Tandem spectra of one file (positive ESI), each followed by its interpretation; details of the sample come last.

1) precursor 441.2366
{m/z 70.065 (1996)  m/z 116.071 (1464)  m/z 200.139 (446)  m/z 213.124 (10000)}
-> Ion C20H33N4O7+, likely [M+H]+ of C20H32N4O7; structure open. Observed at 3.2 min.
Possible structures for C20H32N4O7 [M+H]+ (probability): 0.04 CCC(C)C(NC(=O)C(N)CC(=O)O)C(=O)N1CCCC1C(=O)N1CCCC1C(=O)O (in silico) | 0.03 CC(C)CC(N)C(=O)NC(CC(=O)O)C(=O)N1CCCC1C(=O)N1CCCC1C(=O)O (in silico) | 0.03 CC(C)CC(NC(=O)C(N)CC(=O)O)C(=O)N1CCCC1C(=O)N1CCCC1C(=O)O (in silico) | 0.90 something else
Fragment ions: 70.065: C4H8N+ | 116.071: C5H10NO2+ | 200.139: C9H18N3O2+ | 213.124: C10H17N2O3+

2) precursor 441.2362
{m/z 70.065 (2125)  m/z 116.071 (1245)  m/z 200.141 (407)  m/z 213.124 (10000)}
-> Ion C20H33N4O7+, likely [M+H]+ of C20H32N4O7; structure open. Observed at 4.2 min.
Possible structures for C20H32N4O7 [M+H]+ (probability): 0.04 CCC(C)C(NC(=O)C(N)CC(=O)O)C(=O)N1CCCC1C(=O)N1CCCC1C(=O)O (in silico) | 0.03 CC(C)CC(N)C(=O)NC(CC(=O)O)C(=O)N1CCCC1C(=O)N1CCCC1C(=O)O (in silico) | 0.03 CC(C)CC(NC(=O)C(N)CC(=O)O)C(=O)N1CCCC1C(=O)N1CCCC1C(=O)O (in silico) | 0.90 something else
Fragment ions: 70.065: C4H8N+ | 116.071: C5H10NO2+ | 213.124: C10H17N2O3+

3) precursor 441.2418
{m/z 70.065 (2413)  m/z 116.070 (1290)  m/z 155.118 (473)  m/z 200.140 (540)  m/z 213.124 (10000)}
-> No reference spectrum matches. Tentative formulas, best first: C22H37N2O5S+ 0.60. If right, neutral C22H36N2O5S, [M+H]+. If C22H37N2O5S+: fragment formulas: 213.124 C10H17N2O3+, 155.118 C8H15N2O+, 116.070 C5H10NO2+, 70.065 C4H8N+. Observed at 2.9 min.

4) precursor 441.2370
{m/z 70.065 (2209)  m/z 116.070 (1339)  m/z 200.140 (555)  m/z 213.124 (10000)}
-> Ion C20H33N4O7+, likely [M+H]+ of C20H32N4O7; structure open. Observed at 3.7 min.
Possible structures for C20H32N4O7 [M+H]+ (probability): 0.04 CCC(C)C(NC(=O)C(N)CC(=O)O)C(=O)N1CCCC1C(=O)N1CCCC1C(=O)O (in silico) | 0.03 CC(C)CC(N)C(=O)NC(CC(=O)O)C(=O)N1CCCC1C(=O)N1CCCC1C(=O)O (in silico) | 0.03 CC(C)CC(NC(=O)C(N)CC(=O)O)C(=O)N1CCCC1C(=O)N1CCCC1C(=O)O (in silico) | 0.90 something else
Fragment ions: 70.065: C4H8N+ | 116.070: C5H10NO2+ | 200.140: C9H18N3O2+ | 213.124: C10H17N2O3+

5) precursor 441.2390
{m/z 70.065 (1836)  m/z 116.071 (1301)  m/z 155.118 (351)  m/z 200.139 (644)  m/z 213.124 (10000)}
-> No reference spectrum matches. No confident formula. Fragments with one fitting formula: 116.071 C5H10NO2+, 70.065 C4H8N+. Observed at 4.8 min.

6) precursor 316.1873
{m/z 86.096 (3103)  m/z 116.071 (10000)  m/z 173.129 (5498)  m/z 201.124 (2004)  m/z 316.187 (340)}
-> Ion C14H26N3O5+, likely [M+H]+ of C14H25N3O5; structure open. Class: Carboxylic acids and derivatives. Observed at 3.6 min.
Possible structures for C14H25N3O5 [M+H]+ (probability): 0.22 Ser-Ile-Pro, CCC(C)C(NC(=O)C(N)CO)C(=O)N1CCCC1C(=O)O | 0.17 Ser-Leu-Pro, CC(C)CC(NC(=O)C(N)CO)C(=O)N1CCCC1C(=O)O | 0.61 something else
Fragment ions: 86.096: C5H12N+ | 116.071: C5H10NO2+ | 173.129: C8H17N2O2+ | 201.124: C9H17N2O3+ | 316.187: precursor

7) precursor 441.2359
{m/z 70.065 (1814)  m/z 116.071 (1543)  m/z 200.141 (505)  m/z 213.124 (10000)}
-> Ion C20H33N4O7+, likely [M+H]+ of C20H32N4O7; structure open. Observed at 3.2 min.
Possible structures for C20H32N4O7 [M+H]+ (probability): 0.04 CCC(C)C(NC(=O)C(N)CC(=O)O)C(=O)N1CCCC1C(=O)N1CCCC1C(=O)O (in silico) | 0.03 CC(C)CC(N)C(=O)NC(CC(=O)O)C(=O)N1CCCC1C(=O)N1CCCC1C(=O)O (in silico) | 0.03 CC(C)CC(NC(=O)C(N)CC(=O)O)C(=O)N1CCCC1C(=O)N1CCCC1C(=O)O (in silico) | 0.90 something else
Fragment ions: 70.065: C4H8N+ | 116.071: C5H10NO2+ | 213.124: C10H17N2O3+

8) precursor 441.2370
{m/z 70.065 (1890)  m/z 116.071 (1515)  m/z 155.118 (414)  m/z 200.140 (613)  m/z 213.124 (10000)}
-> Ion C20H33N4O7+, likely [M+H]+ of C20H32N4O7; structure open. Observed at 5.0 min.
Possible structures for C20H32N4O7 [M+H]+ (probability): 0.04 CCC(C)C(NC(=O)C(N)CC(=O)O)C(=O)N1CCCC1C(=O)N1CCCC1C(=O)O (in silico) | 0.03 CC(C)CC(N)C(=O)NC(CC(=O)O)C(=O)N1CCCC1C(=O)N1CCCC1C(=O)O (in silico) | 0.03 CC(C)CC(NC(=O)C(N)CC(=O)O)C(=O)N1CCCC1C(=O)N1CCCC1C(=O)O (in silico) | 0.90 something else
Fragment ions: 70.065: C4H8N+ | 116.071: C5H10NO2+ | 155.118: C8H15N2O+ | 200.140: C9H18N3O2+ | 213.124: C10H17N2O3+

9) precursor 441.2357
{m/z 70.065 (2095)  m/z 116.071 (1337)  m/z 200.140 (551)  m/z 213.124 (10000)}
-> Ion C20H33N4O7+, likely [M+H]+ of C20H32N4O7; structure open. Observed at 4.2 min.
Possible structures for C20H32N4O7 [M+H]+ (probability): 0.04 CCC(C)C(NC(=O)C(N)CC(=O)O)C(=O)N1CCCC1C(=O)N1CCCC1C(=O)O (in silico) | 0.03 CC(C)CC(N)C(=O)NC(CC(=O)O)C(=O)N1CCCC1C(=O)N1CCCC1C(=O)O (in silico) | 0.03 CC(C)CC(NC(=O)C(N)CC(=O)O)C(=O)N1CCCC1C(=O)N1CCCC1C(=O)O (in silico) | 0.90 something else
Fragment ions: 70.065: C4H8N+ | 116.071: C5H10NO2+ | 200.140: C9H18N3O2+ | 213.124: C10H17N2O3+

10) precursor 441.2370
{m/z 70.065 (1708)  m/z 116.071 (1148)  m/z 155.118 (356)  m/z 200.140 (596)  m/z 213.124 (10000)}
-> Ion C20H33N4O7+, likely [M+H]+ of C20H32N4O7; structure open. Observed at 4.2 min.
Possible structures for C20H32N4O7 [M+H]+ (probability): 0.04 CCC(C)C(NC(=O)C(N)CC(=O)O)C(=O)N1CCCC1C(=O)N1CCCC1C(=O)O (in silico) | 0.03 CC(C)CC(N)C(=O)NC(CC(=O)O)C(=O)N1CCCC1C(=O)N1CCCC1C(=O)O (in silico) | 0.03 CC(C)CC(NC(=O)C(N)CC(=O)O)C(=O)N1CCCC1C(=O)N1CCCC1C(=O)O (in silico) | 0.90 something else
Fragment ions: 70.065: C4H8N+ | 116.071: C5H10NO2+ | 200.140: C9H18N3O2+ | 213.124: C10H17N2O3+

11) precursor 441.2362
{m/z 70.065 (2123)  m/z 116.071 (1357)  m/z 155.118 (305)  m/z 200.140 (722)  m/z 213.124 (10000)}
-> Ion C20H33N4O7+, likely [M+H]+ of C20H32N4O7; structure open. Observed at 4.5 min.
Possible structures for C20H32N4O7 [M+H]+ (probability): 0.04 CCC(C)C(NC(=O)C(N)CC(=O)O)C(=O)N1CCCC1C(=O)N1CCCC1C(=O)O (in silico) | 0.03 CC(C)CC(N)C(=O)NC(CC(=O)O)C(=O)N1CCCC1C(=O)N1CCCC1C(=O)O (in silico) | 0.03 CC(C)CC(NC(=O)C(N)CC(=O)O)C(=O)N1CCCC1C(=O)N1CCCC1C(=O)O (in silico) | 0.90 something else
Fragment ions: 70.065: C4H8N+ | 116.071: C5H10NO2+ | 200.140: C9H18N3O2+ | 213.124: C10H17N2O3+

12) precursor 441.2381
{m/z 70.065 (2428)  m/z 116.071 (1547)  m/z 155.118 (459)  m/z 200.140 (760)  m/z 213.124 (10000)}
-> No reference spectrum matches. Tentative formulas, best first: C25H33N2O5+ 0.71. If right, neutral C25H32N2O5, [M+H]+. If C25H33N2O5+: fragment formulas: 213.124 C10H17N2O3+, 155.118 C8H15N2O+, 116.071 C5H10NO2+, 70.065 C4H8N+. Observed at 4.5 min.

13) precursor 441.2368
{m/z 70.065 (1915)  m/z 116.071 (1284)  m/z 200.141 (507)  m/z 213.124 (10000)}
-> Ion C20H33N4O7+, likely [M+H]+ of C20H32N4O7; structure open. Observed at 3.9 min.
Possible structures for C20H32N4O7 [M+H]+ (probability): 0.04 CCC(C)C(NC(=O)C(N)CC(=O)O)C(=O)N1CCCC1C(=O)N1CCCC1C(=O)O (in silico) | 0.03 CC(C)CC(N)C(=O)NC(CC(=O)O)C(=O)N1CCCC1C(=O)N1CCCC1C(=O)O (in silico) | 0.03 CC(C)CC(NC(=O)C(N)CC(=O)O)C(=O)N1CCCC1C(=O)N1CCCC1C(=O)O (in silico) | 0.90 something else
Fragment ions: 70.065: C4H8N+ | 116.071: C5H10NO2+ | 213.124: C10H17N2O3+

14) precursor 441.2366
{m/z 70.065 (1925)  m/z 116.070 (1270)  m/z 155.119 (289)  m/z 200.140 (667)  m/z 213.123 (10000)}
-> Ion C20H33N4O7+, likely [M+H]+ of C20H32N4O7; structure open. Observed at 4.7 min.
Possible structures for C20H32N4O7 [M+H]+ (probability): 0.04 CCC(C)C(NC(=O)C(N)CC(=O)O)C(=O)N1CCCC1C(=O)N1CCCC1C(=O)O (in silico) | 0.03 CC(C)CC(N)C(=O)NC(CC(=O)O)C(=O)N1CCCC1C(=O)N1CCCC1C(=O)O (in silico) | 0.03 CC(C)CC(NC(=O)C(N)CC(=O)O)C(=O)N1CCCC1C(=O)N1CCCC1C(=O)O (in silico) | 0.90 something else
Fragment ions: 70.065: C4H8N+ | 116.070: C5H10NO2+ | 200.140: C9H18N3O2+ | 213.123: C10H17N2O3+

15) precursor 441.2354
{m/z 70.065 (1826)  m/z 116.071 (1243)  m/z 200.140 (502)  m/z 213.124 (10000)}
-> Ion C20H33N4O7+, likely [M+H]+ of C20H32N4O7; structure open. Observed at 2.7 min.
Possible structures for C20H32N4O7 [M+H]+ (probability): 0.04 CCC(C)C(NC(=O)C(N)CC(=O)O)C(=O)N1CCCC1C(=O)N1CCCC1C(=O)O (in silico) | 0.03 CC(C)CC(N)C(=O)NC(CC(=O)O)C(=O)N1CCCC1C(=O)N1CCCC1C(=O)O (in silico) | 0.03 CC(C)CC(NC(=O)C(N)CC(=O)O)C(=O)N1CCCC1C(=O)N1CCCC1C(=O)O (in silico) | 0.90 something else
Fragment ions: 70.065: C4H8N+ | 116.071: C5H10NO2+ | 200.140: C9H18N3O2+ | 213.124: C10H17N2O3+

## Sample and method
Organism or sample type: Vibrio
Acquired on: impact II
Preparation in this study: Cultures on agar or in broth extracted with 2:2:1 MeOH:EtOAc:H2O, wet or lyophilized; LC-MS/MS on a Bruker impact II QTOF.
Sample: medium: agar; extract: Lyophilized; strain: Cn-5-10
Study: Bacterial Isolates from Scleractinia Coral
